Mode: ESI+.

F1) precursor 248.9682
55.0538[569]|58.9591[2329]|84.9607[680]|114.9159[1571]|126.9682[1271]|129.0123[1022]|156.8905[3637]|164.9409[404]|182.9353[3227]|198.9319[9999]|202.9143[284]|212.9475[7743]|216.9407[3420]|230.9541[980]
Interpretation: Reads as inorganic or metal-containing ion. Confidence 0.80. Observed at 8 s.

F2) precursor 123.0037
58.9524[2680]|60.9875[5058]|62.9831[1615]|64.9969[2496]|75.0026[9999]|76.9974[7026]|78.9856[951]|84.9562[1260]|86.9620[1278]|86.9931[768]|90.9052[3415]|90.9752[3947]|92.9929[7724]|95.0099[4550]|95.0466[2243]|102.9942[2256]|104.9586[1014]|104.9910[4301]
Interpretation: Losses from the precursor: CH2O to 92.9929, CH2O2 to 76.9974, C2H4O2 to 62.9831. Observed at 6 s.

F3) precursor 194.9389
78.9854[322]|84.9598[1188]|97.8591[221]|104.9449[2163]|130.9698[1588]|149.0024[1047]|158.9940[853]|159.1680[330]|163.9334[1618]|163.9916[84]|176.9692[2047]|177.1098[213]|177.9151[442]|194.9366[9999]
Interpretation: Reads as inorganic or metal-containing ion. A better scan would help confirm this. Confidence 0.76. Observed at 16 s.

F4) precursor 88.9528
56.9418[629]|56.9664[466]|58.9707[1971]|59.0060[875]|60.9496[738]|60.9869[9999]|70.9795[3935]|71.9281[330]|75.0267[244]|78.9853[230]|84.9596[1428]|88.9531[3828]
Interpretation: Reads as inorganic or metal-containing ion. Confidence 0.80. Observed at 9 s.

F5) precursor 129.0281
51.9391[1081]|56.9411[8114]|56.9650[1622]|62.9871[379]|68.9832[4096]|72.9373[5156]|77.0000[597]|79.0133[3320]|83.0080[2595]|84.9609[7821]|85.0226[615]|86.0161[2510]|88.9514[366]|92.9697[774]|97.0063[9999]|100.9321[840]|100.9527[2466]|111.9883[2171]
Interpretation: Reads as inorganic or metal-containing ion. A better scan would help confirm this. Confidence 0.78. Observed at 17 s.

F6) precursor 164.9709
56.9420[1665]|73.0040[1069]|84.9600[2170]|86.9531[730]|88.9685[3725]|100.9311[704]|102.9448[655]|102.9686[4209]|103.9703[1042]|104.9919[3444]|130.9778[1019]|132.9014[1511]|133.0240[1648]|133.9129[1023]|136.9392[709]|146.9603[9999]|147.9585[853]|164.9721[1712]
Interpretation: Reads as inorganic or metal-containing ion. Confidence 0.80. Observed at 7 s.

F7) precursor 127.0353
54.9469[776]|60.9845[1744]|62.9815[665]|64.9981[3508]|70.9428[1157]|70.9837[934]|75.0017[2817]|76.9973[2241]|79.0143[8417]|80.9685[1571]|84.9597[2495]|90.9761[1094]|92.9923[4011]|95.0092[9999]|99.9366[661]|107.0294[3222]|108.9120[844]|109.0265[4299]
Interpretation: Reads as magnesium adduct ion (MgC3H7N2O2+). Confidence 0.71. Observed at 9 s.

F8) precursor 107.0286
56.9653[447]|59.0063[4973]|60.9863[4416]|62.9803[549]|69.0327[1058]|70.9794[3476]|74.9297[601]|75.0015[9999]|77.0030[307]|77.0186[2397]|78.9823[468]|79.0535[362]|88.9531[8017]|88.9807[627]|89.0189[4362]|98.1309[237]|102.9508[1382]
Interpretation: Losses from the precursor: H2O to 89.0189, CH2O to 77.0186, CH4O to 75.0015, C2H6O to 60.9863. Observed at 6 s.

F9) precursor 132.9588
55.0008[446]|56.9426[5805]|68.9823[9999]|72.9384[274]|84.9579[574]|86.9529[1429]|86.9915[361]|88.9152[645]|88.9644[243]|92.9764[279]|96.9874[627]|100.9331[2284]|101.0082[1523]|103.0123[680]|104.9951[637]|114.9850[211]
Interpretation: Reads as inorganic or metal-containing ion. Confidence 0.80. Observed at 7 s.

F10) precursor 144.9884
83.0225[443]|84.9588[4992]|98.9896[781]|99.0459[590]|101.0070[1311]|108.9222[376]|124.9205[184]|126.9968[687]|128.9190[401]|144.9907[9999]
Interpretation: Reads as inorganic or metal-containing ion. Confidence 0.80. Observed at 9 s.

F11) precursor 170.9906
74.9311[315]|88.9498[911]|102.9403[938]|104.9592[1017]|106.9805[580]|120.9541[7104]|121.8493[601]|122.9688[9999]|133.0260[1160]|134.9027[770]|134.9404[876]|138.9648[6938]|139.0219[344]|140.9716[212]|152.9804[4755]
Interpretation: Reads as inorganic or metal-containing ion. Confidence 0.80. Observed at 4 s.

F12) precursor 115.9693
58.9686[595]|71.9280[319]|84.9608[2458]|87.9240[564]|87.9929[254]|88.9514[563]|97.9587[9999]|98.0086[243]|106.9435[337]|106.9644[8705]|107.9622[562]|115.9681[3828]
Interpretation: Reads as inorganic or metal-containing ion. Confidence 0.80. Observed at 14 s.

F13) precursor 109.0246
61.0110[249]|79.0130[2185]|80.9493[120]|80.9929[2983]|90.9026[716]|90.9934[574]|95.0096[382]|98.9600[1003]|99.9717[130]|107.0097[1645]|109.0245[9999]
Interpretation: Losses from the precursor: C2H4 to 80.9929, CH2O to 79.0130. Observed at 19 s.

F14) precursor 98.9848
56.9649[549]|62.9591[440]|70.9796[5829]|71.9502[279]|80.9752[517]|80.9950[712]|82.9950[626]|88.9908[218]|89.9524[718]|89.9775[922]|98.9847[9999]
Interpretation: Reads as inorganic or metal-containing ion. A better scan would help confirm this. Confidence 0.77. Observed at 8 s.

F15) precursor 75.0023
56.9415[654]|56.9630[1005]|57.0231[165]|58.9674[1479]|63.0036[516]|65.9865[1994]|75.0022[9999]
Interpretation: Reads as inorganic or metal-containing ion. Confidence 0.80. Observed at 9 s.

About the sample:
Acquired on: 6545 Q-TOF LC/MS
This injection: run type: blank
Project: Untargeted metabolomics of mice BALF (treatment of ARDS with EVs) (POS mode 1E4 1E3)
